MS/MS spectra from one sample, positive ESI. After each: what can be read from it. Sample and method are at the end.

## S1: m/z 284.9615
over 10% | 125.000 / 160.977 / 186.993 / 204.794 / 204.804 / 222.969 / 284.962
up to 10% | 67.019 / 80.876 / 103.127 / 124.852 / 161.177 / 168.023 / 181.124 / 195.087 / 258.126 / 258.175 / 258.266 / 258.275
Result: The ion is C6H13Cl3O4P+. This scan alone may not settle the call. Observed at 326 s.

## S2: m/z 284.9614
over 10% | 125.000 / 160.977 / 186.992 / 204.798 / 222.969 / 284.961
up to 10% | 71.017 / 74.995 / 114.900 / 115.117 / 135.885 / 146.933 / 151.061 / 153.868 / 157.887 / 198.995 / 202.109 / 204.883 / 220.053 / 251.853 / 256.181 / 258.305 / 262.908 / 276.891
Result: [M+H]+ of C6H12Cl3O4P, probably Tris(2-chloroethyl) phosphate, O=P(OCCCl)(OCCCl)OCCCl. This scan alone may not settle the call. Confidence 0.80. Observed at 348 s.
Chance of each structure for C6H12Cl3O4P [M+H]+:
Tris(2-chloroethyl) phosphate, O=P(OCCCl)(OCCCl)OCCCl 80%
not listed 20%

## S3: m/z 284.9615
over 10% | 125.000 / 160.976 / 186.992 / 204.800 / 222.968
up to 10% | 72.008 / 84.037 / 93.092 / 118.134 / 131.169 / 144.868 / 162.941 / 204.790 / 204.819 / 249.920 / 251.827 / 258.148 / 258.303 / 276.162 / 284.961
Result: [M+H]+ of C6H12Cl3O4P, probably Tris(2-chloroethyl) phosphate, O=P(OCCCl)(OCCCl)OCCCl. Class: Organic phosphoric acids and derivatives. This scan alone may not settle the call. Confidence 0.85. Observed at 334 s.
Chance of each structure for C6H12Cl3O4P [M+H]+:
Tris(2-chloroethyl) phosphate, O=P(OCCCl)(OCCCl)OCCCl 85%
not listed 15%

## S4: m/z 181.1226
over 10% | 107.086 [C8H11+] / 135.117 [C10H15+] / 145.101 [C11H13+] / 181.122 [precursor]
up to 10% | 54.021 / 57.950 / 64.944 / 78.088 / 93.070 [C7H9+] / 94.077 / 95.085 [C7H11+] / 102.111 / 121.101 [C9H13+] / 133.985 / 139.076 [C8H11O2+] / 153.127 [C10H17O+] / 161.201 / 162.964
Result: Tentatively Dihydroactinidiolide, CC1(C)CCCC2(C)OC(=O)C=C12 (C11H16O2, [M+H]+). Confidence 0.51. Observed at 352 s.
Chance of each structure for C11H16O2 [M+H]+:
Dihydroactinidiolide, CC1(C)CCCC2(C)OC(=O)C=C12 51%
3,4-dimethyl-1-oxaspiro[4.5]dec-3-en-2-one, CC1=C(C)C2(CCCCC2)OC1=O 12%
3,6,6-trimethyl-4,5,7,7a-tetrahydro-1-benzofuran-2-one, CC1=C2CCC(C)(C)CC2OC1=O 9%
not listed 28%

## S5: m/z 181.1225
over 10% | 107.086 [C8H11+] / 135.117 [C10H15+] / 145.101 [C11H13+] / 181.122 [precursor]
up to 10% | 57.007 / 77.057 / 82.932 / 95.086 [C7H11+] / 104.095 / 105.047 / 105.946 / 119.085 / 121.101 [C9H13+] / 123.080 [C8H11O+] / 125.060 [C7H9O2+] / 129.106 / 134.903 / 139.076 [C8H11O2+] / 143.815 / 147.070 / 153.128 [C10H17O+] / 163.112 [C11H15O+] / 172.159
Result: [M+H]+ of C11H16O2, probably Dihydroactinidiolide, CC1(C)CCCC2(C)OC(=O)C=C12. Class: Benzofurans. Confidence 0.80. Observed at 355 s.
Chance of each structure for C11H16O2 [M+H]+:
Dihydroactinidiolide, CC1(C)CCCC2(C)OC(=O)C=C12 80%
not listed 20%

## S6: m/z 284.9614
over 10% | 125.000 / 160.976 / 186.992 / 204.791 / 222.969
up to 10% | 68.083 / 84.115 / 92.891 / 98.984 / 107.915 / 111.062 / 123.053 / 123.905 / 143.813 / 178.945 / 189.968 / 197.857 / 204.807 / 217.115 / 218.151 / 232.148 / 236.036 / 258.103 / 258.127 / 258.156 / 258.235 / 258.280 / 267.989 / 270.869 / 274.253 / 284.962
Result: Tentatively Tris(2-chloroethyl) phosphate, O=P(OCCCl)(OCCCl)OCCCl (C6H12Cl3O4P, [M+H]+). Confidence 0.61. Observed at 401 s.
Chance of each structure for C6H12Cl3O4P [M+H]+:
Tris(2-chloroethyl) phosphate, O=P(OCCCl)(OCCCl)OCCCl 61%
not listed 39%

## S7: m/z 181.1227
over 10% | 107.086 [C8H11+] / 135.117 [C10H15+] / 145.101 [C11H13+] / 181.122 [precursor]
up to 10% | 62.999 / 78.972 / 87.968 / 91.021 / 91.099 / 120.989 / 125.061 [C7H9O2+] / 161.187 / 173.846 / 178.875
Result: [M+H]+ of C11H16O2, probably Dihydroactinidiolide, CC1(C)CCCC2(C)OC(=O)C=C12. This scan alone may not settle the call. Confidence 0.74. Observed at 350 s.
Chance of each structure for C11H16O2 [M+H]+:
Dihydroactinidiolide, CC1(C)CCCC2(C)OC(=O)C=C12 74%
not listed 26%

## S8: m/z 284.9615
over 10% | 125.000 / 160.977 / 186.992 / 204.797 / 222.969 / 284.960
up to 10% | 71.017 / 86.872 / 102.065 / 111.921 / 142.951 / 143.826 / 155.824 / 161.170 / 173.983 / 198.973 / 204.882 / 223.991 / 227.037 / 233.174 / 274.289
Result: [M+H]+ of C6H12Cl3O4P, probably Tris(2-chloroethyl) phosphate, O=P(OCCCl)(OCCCl)OCCCl. This scan alone may not settle the call. Confidence 0.80. Observed at 330 s.
Chance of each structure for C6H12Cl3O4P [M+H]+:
Tris(2-chloroethyl) phosphate, O=P(OCCCl)(OCCCl)OCCCl 80%
not listed 20%

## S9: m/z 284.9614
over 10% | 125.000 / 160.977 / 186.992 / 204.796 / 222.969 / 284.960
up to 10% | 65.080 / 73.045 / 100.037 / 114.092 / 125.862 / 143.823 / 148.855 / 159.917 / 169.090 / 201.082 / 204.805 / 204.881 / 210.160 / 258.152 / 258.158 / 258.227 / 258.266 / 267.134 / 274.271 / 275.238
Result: Tentatively Tris(2-chloroethyl) phosphate, O=P(OCCCl)(OCCCl)OCCCl (C6H12Cl3O4P, [M+H]+). This scan alone may not settle the call. Confidence 0.57. Observed at 415 s.
Chance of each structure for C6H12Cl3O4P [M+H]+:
Tris(2-chloroethyl) phosphate, O=P(OCCCl)(OCCCl)OCCCl 57%
not listed 43%

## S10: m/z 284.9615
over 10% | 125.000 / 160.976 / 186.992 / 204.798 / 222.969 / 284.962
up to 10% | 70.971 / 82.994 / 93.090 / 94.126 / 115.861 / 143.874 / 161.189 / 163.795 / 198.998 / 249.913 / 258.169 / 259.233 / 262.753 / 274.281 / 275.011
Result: Tentatively Tris(2-chloroethyl) phosphate, O=P(OCCCl)(OCCCl)OCCCl (C6H12Cl3O4P, [M+H]+). This scan alone may not settle the call. Confidence 0.57. Observed at 322 s.
Chance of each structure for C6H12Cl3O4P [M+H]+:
Tris(2-chloroethyl) phosphate, O=P(OCCCl)(OCCCl)OCCCl 57%
not listed 43%

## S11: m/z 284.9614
over 10% | 125.000 / 160.977 / 186.992 / 195.087 / 204.798 / 222.969
up to 10% | 97.090 / 100.912 / 122.862 / 125.859 / 143.817 / 152.104 / 186.119 / 204.883 / 234.282 / 248.985 [C6H12Cl2O4P+] / 251.868 / 258.145 / 258.188 / 258.198 / 258.263 / 274.263 / 276.313 / 278.279 / 278.822 / 284.961 [precursor]
Result: [M+H]+ of C6H12Cl3O4P; a weak lead is Tris(2-chloroethyl) phosphate, O=P(OCCCl)(OCCCl)OCCCl or something close to it. Class: Organic phosphoric acids and derivatives. Confidence 0.61. Observed at 409 s.
Chance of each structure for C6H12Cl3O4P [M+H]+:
Tris(2-chloroethyl) phosphate, O=P(OCCCl)(OCCCl)OCCCl 34%
not listed 66%

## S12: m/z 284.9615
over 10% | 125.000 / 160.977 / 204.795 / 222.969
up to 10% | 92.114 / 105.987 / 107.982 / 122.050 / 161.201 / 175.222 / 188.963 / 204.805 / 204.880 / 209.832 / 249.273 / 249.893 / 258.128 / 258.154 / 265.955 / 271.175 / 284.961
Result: [M+H]+ of C6H12Cl3O4P, probably Tris(2-chloroethyl) phosphate, O=P(OCCCl)(OCCCl)OCCCl. Class: Organic phosphoric acids and derivatives. Confidence 0.84. Observed at 404 s.
Chance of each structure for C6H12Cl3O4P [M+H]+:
Tris(2-chloroethyl) phosphate, O=P(OCCCl)(OCCCl)OCCCl 84%
not listed 16%

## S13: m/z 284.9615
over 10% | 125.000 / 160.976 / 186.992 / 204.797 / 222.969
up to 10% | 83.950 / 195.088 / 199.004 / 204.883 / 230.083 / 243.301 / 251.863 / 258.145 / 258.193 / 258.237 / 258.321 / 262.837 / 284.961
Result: Tentatively Tris(2-chloroethyl) phosphate, O=P(OCCCl)(OCCCl)OCCCl (C6H12Cl3O4P, [M+H]+). This scan alone may not settle the call. Confidence 0.57. Observed at 412 s.
Chance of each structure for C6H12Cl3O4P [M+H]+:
Tris(2-chloroethyl) phosphate, O=P(OCCCl)(OCCCl)OCCCl 57%
not listed 43%

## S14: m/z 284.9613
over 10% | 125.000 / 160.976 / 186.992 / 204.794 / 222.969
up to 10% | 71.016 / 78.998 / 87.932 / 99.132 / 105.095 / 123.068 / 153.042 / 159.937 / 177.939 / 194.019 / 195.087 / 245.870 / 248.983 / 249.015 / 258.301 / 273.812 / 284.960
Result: [M+H]+ of C6H12Cl3O4P, probably Tris(2-chloroethyl) phosphate, O=P(OCCCl)(OCCCl)OCCCl. Class: Organic phosphoric acids and derivatives. This scan alone may not settle the call. Confidence 0.78. Observed at 407 s.
Chance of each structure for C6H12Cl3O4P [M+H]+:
Tris(2-chloroethyl) phosphate, O=P(OCCCl)(OCCCl)OCCCl 78%
not listed 22%

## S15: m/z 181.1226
over 10% | 107.086 [C8H11+] / 111.044 [C6H7O2+] / 121.101 [C9H13+] / 135.117 [C10H15+] / 139.075 [C8H11O2+] / 145.101 [C11H13+] / 153.127 [C10H17O+] / 163.111 [C11H15O+] / 181.122 [precursor]
up to 10% | 50.018 / 61.998 / 66.892 / 77.871 / 95.086 [C7H11+] / 97.983 / 125.060 [C7H9O2+] / 141.917 / 142.079 / 142.837 / 161.204 / 165.843
Result: Tentatively Dihydroactinidiolide, CC1(C)CCCC2(C)OC(=O)C=C12 (C11H16O2, [M+H]+). Confidence 0.50. Observed at 368 s.
Chance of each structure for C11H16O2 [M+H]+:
Dihydroactinidiolide, CC1(C)CCCC2(C)OC(=O)C=C12 50%
3,4-dimethyl-1-oxaspiro[4.5]dec-3-en-2-one, CC1=C(C)C2(CCCCC2)OC1=O 12%
3,6,6-trimethyl-4,5,7,7a-tetrahydro-1-benzofuran-2-one, CC1=C2CCC(C)(C)CC2OC1=O 9%
not listed 29%

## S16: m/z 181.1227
over 10% | 107.086 [C8H11+] / 121.101 [C9H13+] / 135.117 [C10H15+] / 145.101 [C11H13+] / 181.122 [precursor]
up to 10% | 54.961 / 67.010 / 75.896 / 75.920 / 90.124 / 103.972 / 119.126 / 125.869 / 135.176 / 147.880 / 153.127 [C10H17O+]
Result: [M+H]+ of C11H16O2, probably Dihydroactinidiolide, CC1(C)CCCC2(C)OC(=O)C=C12. This scan alone may not settle the call. Confidence 0.70. Observed at 347 s.
Chance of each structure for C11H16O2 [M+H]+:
Dihydroactinidiolide, CC1(C)CCCC2(C)OC(=O)C=C12 70%
not listed 30%

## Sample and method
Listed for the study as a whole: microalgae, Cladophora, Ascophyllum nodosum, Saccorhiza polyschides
Instrument: LTQ Orbitrap
Sample: strain: CCAP 7-2B; material: microalgal culture extract; extract: ethyl acetate
Data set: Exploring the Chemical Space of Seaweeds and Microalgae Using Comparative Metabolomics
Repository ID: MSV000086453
